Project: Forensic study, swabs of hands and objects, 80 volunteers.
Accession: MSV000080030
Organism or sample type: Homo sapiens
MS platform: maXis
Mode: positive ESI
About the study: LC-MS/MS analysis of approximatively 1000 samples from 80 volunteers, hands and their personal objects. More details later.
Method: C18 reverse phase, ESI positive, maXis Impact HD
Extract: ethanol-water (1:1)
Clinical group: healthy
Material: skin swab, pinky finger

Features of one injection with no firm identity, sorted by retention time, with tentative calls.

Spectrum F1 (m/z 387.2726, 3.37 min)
205.1303 (100) "C10H18N2NaO+"
206.1352 (27)
385.2352 (10)
178.1203 (10) "C9H17NNaO+"
385.1494 (7)
369.2484 (6)
223.1422 (6)
151.0754 (5) "C9H11O2+"
385.3013 (4)
263.1281 (4)
300.1522 (3)
229.0665 (3)
Interpretation: The ion is C20H36N4NaO2+. A better scan would help confirm this.

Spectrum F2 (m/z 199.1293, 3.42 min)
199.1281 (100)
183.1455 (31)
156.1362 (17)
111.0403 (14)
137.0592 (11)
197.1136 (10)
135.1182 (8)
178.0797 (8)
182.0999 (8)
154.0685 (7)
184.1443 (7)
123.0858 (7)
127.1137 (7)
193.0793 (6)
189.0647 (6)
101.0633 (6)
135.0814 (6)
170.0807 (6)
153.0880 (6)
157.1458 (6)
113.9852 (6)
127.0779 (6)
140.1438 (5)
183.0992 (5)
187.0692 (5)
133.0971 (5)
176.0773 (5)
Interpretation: Precursor loses C2H6O to 153.0880.

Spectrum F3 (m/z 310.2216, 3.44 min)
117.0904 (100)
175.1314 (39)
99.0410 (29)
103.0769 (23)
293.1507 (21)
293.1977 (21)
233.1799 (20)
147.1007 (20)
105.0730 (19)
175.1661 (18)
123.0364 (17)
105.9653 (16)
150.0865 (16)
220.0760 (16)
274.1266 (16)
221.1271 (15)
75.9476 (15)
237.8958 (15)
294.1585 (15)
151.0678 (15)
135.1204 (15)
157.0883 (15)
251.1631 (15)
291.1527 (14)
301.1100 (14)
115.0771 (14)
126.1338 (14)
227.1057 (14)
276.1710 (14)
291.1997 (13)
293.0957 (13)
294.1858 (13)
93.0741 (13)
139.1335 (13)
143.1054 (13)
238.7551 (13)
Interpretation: Best ion formula, uncertain: C14H32NO6+. A better scan would help confirm this. Much of the strong signal is not assigned to this ion.
